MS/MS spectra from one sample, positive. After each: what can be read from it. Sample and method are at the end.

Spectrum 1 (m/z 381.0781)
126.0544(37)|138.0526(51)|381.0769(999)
Composition C15H18NaO10+; not identified further. This scan alone may not settle the call. RT 0.3 min.

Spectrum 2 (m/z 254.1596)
98.0588(84) <C5H8NO+>|125.0691(210) <C6H9N2O+>|154.0723(32)|167.1166(242) <C9H15N2O+ (C2H5N3O lost)>|194.1253(51)
195.1111(999) <C10H15N2O2+ (CH5N3 lost)>|196.1133(80)|254.1609(76) <C11H20N5O2+ (precursor)>
Tentatively Verpacamide A, NC(N)=NCCCC1NC(=O)C2CCCN2C1=O or a related isomer (C11H19N5O2, [M+H]+). Class: Carboxylic acids and derivatives. RT 0.4 min.
Candidates for C11H19N5O2 [M+H]+, with the chance of each: Verpacamide A, NC(N)=NCCCC1NC(=O)C2CCCN2C1=O 59%; something else 41%

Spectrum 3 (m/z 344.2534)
86.0953(999) <C5H12N+>|87.0972(68)|199.1785(391) <C11H23N2O+>|227.1698(36)|231.1688(147) <C11H23N2O3+>
Tentatively Leu-Ile-Val, CCC(C)C(NC(=O)C(N)CC(C)C)C(=O)NC(C(=O)O)C(C)C or a related isomer (C17H33N3O4, [M+H]+). RT 3.5 min.
Candidates for C17H33N3O4 [M+H]+, with the chance of each: Ile-Ile-Val, CCC(C)C(N)C(=O)NC(C(=O)NC(C(=O)O)C(C)C)C(C)CC 18%; Leu-Ile-Val, CCC(C)C(NC(=O)C(N)CC(C)C)C(=O)NC(C(=O)O)C(C)C 7%; Ile-Leu-Val, CCC(C)C(N)C(=O)NC(CC(C)C)C(=O)NC(C(=O)O)C(C)C 7%; Leu-Leu-Val, CC(C)CC(N)C(=O)NC(CC(C)C)C(=O)NC(C(=O)O)C(C)C 5%; something else 63%

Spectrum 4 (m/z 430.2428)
81.0675(48)|84.0791(39)|102.0897(49) <C5H12NO+>|115.0375(119) <C5H7O3+>|123.1145(156)
159.0627(264)|176.0883(49)|216.1208(999) <C10H18NO4+>|217.1263(124)|242.1398(107)
430.2466(122)
Best ion formula, uncertain: C21H36NO8+. This scan alone may not settle the call. RT 3.9 min.
Candidates for C21H35NO8 [M+H]+, with the chance of each: COC(=O)CCC(=O)OCCN1C(C)(C)CC(OC(=O)CCC(=O)OC)CC1(C)C 27%; CC1(C)CC(OC(=O)CCCC(=O)O)CC(C)(C)N1CCOC(=O)CCCC(=O)O (in silico) 3%; something else 70%

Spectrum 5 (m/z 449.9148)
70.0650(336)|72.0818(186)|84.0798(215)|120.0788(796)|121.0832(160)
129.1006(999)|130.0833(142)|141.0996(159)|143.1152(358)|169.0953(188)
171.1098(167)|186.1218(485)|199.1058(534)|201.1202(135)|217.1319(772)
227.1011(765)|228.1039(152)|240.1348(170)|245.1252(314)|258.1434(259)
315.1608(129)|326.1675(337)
By mass alone: 84.0798 C5H10N+, 70.0650 C4H8N+. No formula scored well. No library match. RT 4.0 min.

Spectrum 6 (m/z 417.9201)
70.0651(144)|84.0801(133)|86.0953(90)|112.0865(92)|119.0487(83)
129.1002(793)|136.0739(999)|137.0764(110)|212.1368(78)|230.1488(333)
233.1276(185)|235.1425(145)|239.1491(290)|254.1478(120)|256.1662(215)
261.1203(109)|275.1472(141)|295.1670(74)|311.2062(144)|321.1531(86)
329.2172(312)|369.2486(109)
By mass alone: 86.0953 C5H12N+, 84.0801 C5H10N+, 70.0651 C4H8N+. No formula scored well. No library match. RT 4.0 min.

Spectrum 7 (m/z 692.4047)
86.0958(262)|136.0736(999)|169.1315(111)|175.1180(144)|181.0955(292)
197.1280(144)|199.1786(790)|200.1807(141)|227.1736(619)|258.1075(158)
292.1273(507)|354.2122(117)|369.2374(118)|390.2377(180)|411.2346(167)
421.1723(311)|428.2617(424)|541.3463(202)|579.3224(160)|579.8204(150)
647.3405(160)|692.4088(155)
Best ion formula, uncertain: C30H62NO16+. This scan alone may not settle the call. RT 4.1 min.

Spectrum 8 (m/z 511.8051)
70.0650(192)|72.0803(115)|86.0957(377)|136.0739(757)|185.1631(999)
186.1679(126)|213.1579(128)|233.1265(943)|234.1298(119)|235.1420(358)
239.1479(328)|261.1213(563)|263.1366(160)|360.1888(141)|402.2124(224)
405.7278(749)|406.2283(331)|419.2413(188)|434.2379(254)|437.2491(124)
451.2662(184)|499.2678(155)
By mass alone: 86.0957 C5H12N+, 72.0803 C4H10N+, 70.0650 C4H8N+. No formula scored well. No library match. RT 4.3 min.

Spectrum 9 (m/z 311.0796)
92.0482(100) <C6H6N+ (piece *c1ccc(N)cc1)>|108.0431(371) <C6H6NO+>|127.0492(33)|141.0509(48)|154.0595(111) <C6H8N3O2+ (piece *Nc1cc(OC)nc(OC)n1)>
155.0665(78)|156.0089(324) <C4H4N4OS+•>|156.0747(999) <C6H10N3O2+ (piece *Nc1cc(OC)nc(OC)n1)>|157.0769(77)|173.0564(67)
218.0215(65) <C6H8N3O4S+ (piece *S(=O)(=O)Nc1cc(OC)nc(OC)n1)>|230.0793(36)|245.1017(101) <C12H13N4O2+ (H2O2S lost)>|311.0792(131) <C12H15N4O4S+ (precursor)>
Likely Sulfadimethoxine, COc1cc(NS(=O)(=O)c2ccc(N)cc2)nc(OC)n1 (C12H14N4O4S, [M+H]+). Class: Benzene and substituted derivatives. RT 4.4 min.
Candidates for C12H14N4O4S [M+H]+, with the chance of each: Sulfadimethoxine, COc1cc(NS(=O)(=O)c2ccc(N)cc2)nc(OC)n1 79%; sulphamoprine, COc1cc(OC)nc(NS(=O)(=O)c2ccc(N)cc2)n1 9%; Sulfadoxine, COc1ncnc(NS(=O)(=O)c2ccc(N)cc2)c1OC 5%; something else 7%

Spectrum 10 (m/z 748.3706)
104.0512(93) <C4H10NS+>|175.1059(57) <C7H15N2O3+>|183.1471(477) <C10H19N2O+>|184.1510(53)|185.0897(138)
188.0699(50)|203.1008(105) <C8H15N2O4+>|205.0956(135) <C11H13N2O2+>|211.1426(566) <C11H19N2O2+>|212.1468(67)
314.1167(63)|316.1311(155)|318.1794(239) <C17H24N3O3+>|334.1414(49)|342.1830(101)
415.2338(999)|416.2364(266)|431.1948(79)|544.2793(67)|546.2755(146)
547.2792(48)|748.3736(122)
Tentatively CSCCC(NC(=O)C(NC(=O)C(N)C(C)O)C(C)O)C(=O)N1CCCC1C(=O)NC(CC(C)C)C(=O)NC(Cc1c[nH]c2ccccc12)C(=O)O or a related isomer (C35H53N7O9S, [M+H]+). Class: Carboxylic acids and derivatives. RT 4.4 min.
Candidates for C35H53N7O9S [M+H]+, with the chance of each: CSCCC(NC(=O)C(NC(=O)C(N)C(C)O)C(C)O)C(=O)N1CCCC1C(=O)NC(CC(C)C)C(=O)NC(Cc1c[nH]c2ccccc12)C(=O)O 56%; CCC(C)C(NC(=O)C1CCCN1C(=O)C(CCSC)NC(=O)C(NC(=O)C(N)C(C)O)C(C)O)C(=O)NC(Cc1c[nH]c2ccccc12)C(=O)O (in silico) 5%; something else 39%

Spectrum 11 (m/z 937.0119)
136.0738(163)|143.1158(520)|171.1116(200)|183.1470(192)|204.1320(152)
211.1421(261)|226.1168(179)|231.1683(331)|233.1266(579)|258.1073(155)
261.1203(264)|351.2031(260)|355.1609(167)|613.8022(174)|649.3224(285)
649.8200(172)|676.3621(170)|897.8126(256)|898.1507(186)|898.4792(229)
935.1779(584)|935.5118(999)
No formula scored well. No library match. RT 5.3 min.

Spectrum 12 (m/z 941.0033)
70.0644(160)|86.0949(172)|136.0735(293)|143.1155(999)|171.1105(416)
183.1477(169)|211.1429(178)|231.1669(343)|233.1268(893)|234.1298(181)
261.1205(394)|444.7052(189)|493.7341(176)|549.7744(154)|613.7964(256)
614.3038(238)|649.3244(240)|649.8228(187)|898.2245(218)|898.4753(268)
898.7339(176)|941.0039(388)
By mass alone: 86.0949 C5H12N+, 70.0644 C4H8N+. No formula scored well. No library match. RT 5.3 min.

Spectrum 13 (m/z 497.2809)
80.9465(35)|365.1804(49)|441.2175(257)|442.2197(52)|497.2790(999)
Composition C28H43NaO4P+; not identified further. Another ion of the same compound would help confirm this. RT 8.2 min.

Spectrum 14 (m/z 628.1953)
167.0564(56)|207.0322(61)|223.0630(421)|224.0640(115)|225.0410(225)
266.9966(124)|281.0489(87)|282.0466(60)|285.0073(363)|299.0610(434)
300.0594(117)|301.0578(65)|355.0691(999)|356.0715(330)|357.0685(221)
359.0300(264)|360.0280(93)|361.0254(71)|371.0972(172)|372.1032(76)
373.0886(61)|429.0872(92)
Reads as siloxane background ion. RT 9.5 min.

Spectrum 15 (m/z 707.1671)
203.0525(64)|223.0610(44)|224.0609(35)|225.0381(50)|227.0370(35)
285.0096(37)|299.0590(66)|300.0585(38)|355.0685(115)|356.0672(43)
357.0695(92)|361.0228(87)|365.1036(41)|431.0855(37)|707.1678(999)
Reads as siloxane background ion. This scan alone may not settle the call. RT 10.0 min.

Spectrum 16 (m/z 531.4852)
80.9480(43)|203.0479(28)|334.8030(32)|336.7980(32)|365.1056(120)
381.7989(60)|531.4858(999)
Composition C32H64N2NaO2+; not identified further. Another ion of the same compound would help confirm this. RT 11.1 min.

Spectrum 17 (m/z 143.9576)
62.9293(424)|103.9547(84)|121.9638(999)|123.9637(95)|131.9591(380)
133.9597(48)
Reads as inorganic or metal-containing ion. RT 11.5 min.

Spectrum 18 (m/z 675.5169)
151.1455(7)|239.2368(10) <C16H31O+>|271.2231(7)|293.2075(180)|294.2101(27)
295.2231(11)|321.2391(20)|322.2412(6)|383.3148(47) <C23H43O4+>|384.3145(14)
397.2935(14) <C23H41O5+>|405.2991(8) <C25H41O4+>|419.2752(105) <C23H40NaO5+>|420.2797(32)|421.2903(13)
447.3050(6)|565.4807(16) <C35H65O5+>|566.4853(7)|587.4637(98)|588.4673(27)
589.4727(13)|675.5168(999) <C39H72NaO7+ (precursor)>
Best ion formula, uncertain: C39H72NaO7+. RT 11.6 min.

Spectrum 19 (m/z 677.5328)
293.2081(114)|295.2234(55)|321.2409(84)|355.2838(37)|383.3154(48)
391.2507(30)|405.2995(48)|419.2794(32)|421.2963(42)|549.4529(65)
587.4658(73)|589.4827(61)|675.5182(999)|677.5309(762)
Best ion formula, uncertain: C39H74NaO7+. This scan alone may not settle the call. RT 11.7 min.

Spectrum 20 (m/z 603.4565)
127.1098(90) <C8H15O+>|299.2202(190) <C17H31O4+>|321.2058(68) <C19H29O4+>|349.2346(39)|437.3637(113)
459.3470(47)|465.3940(143)|487.3748(60) <C29H52NaO4+>|603.4587(999) <C35H64NaO6+ (precursor)>
Best ion formula, uncertain: C35H64NaO6+. RT 11.8 min.

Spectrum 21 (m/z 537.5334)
281.2930(126) <C18H37N2+>|282.2773(999) <C18H36NO+>|283.2815(201)|299.3033(182) <C18H39N2O+>|300.3057(32)
537.5346(32) <C34H69N2O2+ (precursor)>
Tentatively N-[2-(hexadecanoylamino)ethyl]hexadecanamide, CCCCCCCCCCCCCCCC(=O)NCCNC(=O)CCCCCCCCCCCCCCC or a related isomer (C34H68N2O2, [M+H]+). Class: Fatty Acyls. RT 12.0 min.
Candidates for C34H68N2O2 [M+H]+, with the chance of each: N-[2-(hexadecanoylamino)ethyl]hexadecanamide, CCCCCCCCCCCCCCCC(=O)NCCNC(=O)CCCCCCCCCCCCCCC 68%; something else 32%

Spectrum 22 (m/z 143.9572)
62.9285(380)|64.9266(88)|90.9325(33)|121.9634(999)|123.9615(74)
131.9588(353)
Reads as inorganic or metal-containing ion. RT 12.0 min.

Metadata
Source given for the study: food metagenome
Mass spectrometer: maXis
Run details: extract: ethanol extraction; method: C18 RP-UHPLC, positive mode, Bruker maXis Impact; material: whole milk; beverage category: milk_cow
Dataset: GFOP beverage
Tags: food, beverage
MassIVE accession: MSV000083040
